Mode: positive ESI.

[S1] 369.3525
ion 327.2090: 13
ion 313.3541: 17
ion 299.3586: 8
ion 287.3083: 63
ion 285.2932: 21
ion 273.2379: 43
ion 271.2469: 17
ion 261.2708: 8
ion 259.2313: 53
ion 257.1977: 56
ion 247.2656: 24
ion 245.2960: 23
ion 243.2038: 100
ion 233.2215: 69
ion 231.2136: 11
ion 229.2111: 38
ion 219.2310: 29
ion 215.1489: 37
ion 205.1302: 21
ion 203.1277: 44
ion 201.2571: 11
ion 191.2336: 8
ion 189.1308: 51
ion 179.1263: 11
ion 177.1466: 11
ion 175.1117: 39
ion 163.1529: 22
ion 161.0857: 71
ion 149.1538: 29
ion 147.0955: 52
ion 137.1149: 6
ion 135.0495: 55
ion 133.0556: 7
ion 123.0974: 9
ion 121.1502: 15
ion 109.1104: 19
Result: The ion is C27H45+. A better scan would help confirm this. Some main peaks are unassigned, so the spectrum may be mixed. RT = 28.6 min

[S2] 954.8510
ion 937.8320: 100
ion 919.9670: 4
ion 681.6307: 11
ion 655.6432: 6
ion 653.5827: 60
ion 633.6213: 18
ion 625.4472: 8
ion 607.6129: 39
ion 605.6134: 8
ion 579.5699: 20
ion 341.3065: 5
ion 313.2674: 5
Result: Best ion formula, uncertain: C61H112NO6+. RT = 28.8 min

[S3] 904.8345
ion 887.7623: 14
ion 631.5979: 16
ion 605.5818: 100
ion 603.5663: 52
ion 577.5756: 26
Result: The ion is C57H110NO6+. A better scan would help confirm this. RT = 28.8 min

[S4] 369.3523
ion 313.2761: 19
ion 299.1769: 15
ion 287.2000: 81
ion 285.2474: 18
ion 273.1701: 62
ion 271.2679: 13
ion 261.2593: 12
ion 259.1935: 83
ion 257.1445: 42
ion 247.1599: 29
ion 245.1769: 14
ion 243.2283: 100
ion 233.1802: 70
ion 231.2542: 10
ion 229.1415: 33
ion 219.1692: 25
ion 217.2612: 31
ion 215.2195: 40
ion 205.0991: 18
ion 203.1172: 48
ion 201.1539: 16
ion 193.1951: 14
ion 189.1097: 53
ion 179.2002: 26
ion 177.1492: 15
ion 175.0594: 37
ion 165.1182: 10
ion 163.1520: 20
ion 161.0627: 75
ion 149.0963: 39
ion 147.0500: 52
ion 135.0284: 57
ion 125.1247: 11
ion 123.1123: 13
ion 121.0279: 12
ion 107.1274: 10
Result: The ion is C27H45+. A better scan would help confirm this. Some main peaks are unassigned, so the spectrum may be mixed. RT = 28.9 min

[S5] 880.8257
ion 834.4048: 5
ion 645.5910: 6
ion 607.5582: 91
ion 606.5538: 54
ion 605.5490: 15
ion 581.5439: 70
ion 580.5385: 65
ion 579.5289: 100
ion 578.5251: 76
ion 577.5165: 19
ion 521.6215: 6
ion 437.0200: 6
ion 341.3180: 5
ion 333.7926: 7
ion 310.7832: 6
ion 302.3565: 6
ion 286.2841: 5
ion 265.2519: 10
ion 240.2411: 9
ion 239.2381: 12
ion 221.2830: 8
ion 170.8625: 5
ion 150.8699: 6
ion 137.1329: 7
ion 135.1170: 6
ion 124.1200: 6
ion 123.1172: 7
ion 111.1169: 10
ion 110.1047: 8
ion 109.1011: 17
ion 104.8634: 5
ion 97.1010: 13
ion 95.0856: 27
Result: The ion is C55H108NO6+. What was isolated is the M+2 isotope of that ion. RT = 29.0 min

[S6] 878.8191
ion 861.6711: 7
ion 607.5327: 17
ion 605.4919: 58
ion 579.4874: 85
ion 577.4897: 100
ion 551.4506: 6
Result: Best ion formula, uncertain: C55H108NO6+. Some main peaks are unassigned, so the spectrum may be mixed. RT = 29.1 min

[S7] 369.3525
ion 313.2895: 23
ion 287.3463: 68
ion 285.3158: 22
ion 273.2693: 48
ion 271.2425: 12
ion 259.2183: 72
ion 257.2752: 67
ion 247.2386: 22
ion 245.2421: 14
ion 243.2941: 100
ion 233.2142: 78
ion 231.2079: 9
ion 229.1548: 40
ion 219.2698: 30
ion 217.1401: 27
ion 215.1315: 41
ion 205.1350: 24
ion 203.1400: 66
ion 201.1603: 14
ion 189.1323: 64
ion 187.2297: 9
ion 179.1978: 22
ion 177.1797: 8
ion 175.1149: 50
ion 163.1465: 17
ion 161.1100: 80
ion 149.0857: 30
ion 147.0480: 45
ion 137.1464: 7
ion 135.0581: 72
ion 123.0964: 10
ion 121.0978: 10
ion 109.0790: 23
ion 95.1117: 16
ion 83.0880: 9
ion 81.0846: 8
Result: The ion is C27H45+. A better scan would help confirm this. Some main peaks are unassigned, so the spectrum may be mixed. RT = 29.1 min

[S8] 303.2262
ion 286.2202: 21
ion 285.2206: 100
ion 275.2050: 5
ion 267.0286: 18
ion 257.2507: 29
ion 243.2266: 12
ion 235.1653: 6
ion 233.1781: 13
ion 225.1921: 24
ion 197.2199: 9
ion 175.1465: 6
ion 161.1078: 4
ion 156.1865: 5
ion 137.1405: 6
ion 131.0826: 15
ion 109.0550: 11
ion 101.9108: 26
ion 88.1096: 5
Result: Best ion formula, uncertain: C13H32N2NaO4+. This ion alone may not settle the call. Some main peaks are unassigned, so the spectrum may be mixed. RT = 29.1 min

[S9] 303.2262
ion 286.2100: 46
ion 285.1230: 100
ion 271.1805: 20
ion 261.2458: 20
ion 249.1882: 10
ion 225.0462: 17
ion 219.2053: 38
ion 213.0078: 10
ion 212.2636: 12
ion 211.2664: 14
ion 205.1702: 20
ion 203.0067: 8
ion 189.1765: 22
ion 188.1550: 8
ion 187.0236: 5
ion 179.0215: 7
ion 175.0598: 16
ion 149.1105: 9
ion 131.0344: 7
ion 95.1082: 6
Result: Best ion formula, uncertain: C13H32N2NaO4+. This ion alone may not settle the call. Some main peaks are unassigned, so the spectrum may be mixed. RT = 29.3 min

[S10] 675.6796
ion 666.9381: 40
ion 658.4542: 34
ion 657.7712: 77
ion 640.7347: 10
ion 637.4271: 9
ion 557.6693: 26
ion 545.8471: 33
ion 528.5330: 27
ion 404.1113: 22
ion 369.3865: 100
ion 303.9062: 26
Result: Reads as inorganic or metal-containing ion. RT = 29.4 min

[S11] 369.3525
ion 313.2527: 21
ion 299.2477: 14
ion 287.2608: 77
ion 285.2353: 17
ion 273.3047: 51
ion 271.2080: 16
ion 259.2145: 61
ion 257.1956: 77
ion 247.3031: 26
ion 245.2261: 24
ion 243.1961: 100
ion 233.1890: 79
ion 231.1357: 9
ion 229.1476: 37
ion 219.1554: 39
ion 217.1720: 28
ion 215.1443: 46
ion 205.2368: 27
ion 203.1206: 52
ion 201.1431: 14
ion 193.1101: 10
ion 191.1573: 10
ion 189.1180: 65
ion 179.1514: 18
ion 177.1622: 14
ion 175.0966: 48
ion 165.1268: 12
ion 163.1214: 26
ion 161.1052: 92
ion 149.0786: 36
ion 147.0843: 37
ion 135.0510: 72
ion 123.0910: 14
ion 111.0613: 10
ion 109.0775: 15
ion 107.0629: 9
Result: The ion is C27H45+. A better scan would help confirm this. Some main peaks are unassigned, so the spectrum may be mixed. RT = 29.5 min

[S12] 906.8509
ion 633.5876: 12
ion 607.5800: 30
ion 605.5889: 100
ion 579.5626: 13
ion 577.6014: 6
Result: Best ion formula, uncertain: C57H112NO6+. RT = 29.6 min.
Peak formulas, by exact mass: 605.5889 = C40H77O3+

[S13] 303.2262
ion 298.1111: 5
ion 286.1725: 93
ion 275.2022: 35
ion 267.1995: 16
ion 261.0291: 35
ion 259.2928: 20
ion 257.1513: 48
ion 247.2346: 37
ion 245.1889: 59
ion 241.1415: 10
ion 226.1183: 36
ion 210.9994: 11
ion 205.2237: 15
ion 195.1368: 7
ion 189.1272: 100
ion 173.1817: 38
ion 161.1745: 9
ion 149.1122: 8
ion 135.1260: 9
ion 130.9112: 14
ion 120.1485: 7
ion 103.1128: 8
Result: Best ion formula, uncertain: C13H32N2NaO4+. This ion alone may not settle the call. Some main peaks are unassigned, so the spectrum may be mixed. RT = 29.7 min

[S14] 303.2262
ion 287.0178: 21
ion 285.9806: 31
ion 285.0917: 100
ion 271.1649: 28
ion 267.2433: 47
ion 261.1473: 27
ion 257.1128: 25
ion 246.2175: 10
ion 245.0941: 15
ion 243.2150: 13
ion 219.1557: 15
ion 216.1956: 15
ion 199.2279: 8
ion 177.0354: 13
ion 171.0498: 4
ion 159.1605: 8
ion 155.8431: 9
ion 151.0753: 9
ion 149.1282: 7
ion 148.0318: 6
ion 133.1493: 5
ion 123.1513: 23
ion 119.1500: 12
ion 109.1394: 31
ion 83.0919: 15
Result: Best ion formula, uncertain: C13H32N2NaO4+. This ion alone may not settle the call. Some main peaks are unassigned, so the spectrum may be mixed. RT = 29.8 min

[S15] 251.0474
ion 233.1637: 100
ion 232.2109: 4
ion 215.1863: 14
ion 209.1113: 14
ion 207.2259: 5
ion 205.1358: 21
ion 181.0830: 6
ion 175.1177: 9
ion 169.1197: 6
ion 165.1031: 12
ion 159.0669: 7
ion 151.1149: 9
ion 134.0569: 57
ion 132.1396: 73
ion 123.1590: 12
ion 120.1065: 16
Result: Formula: undetermined. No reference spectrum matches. RT = 29.9 min

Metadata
Species: Homo sapiens
MS platform: LTQ Orbitrap Velos
Strain: HEK293T-ACE2
Treatment: SARS-CoV-2 infection (USA-WA1/2020)
Material: cells
Study: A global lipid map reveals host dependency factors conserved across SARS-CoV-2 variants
